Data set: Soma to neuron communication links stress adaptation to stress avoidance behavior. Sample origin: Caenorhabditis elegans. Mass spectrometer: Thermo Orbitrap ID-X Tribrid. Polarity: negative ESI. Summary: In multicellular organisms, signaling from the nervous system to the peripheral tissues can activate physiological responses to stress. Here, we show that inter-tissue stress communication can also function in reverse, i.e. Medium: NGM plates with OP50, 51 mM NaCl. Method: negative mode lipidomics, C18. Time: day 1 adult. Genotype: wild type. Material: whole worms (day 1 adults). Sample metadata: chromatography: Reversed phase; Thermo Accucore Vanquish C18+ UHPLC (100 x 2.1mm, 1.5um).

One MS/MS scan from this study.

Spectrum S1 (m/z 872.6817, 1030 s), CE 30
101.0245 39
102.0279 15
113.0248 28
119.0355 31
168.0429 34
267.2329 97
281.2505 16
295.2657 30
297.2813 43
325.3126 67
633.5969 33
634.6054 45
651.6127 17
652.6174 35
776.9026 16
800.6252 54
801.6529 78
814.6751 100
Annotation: Probably HexCer 42:1;O3, C48H93NO9, as [M+HCOO]-.
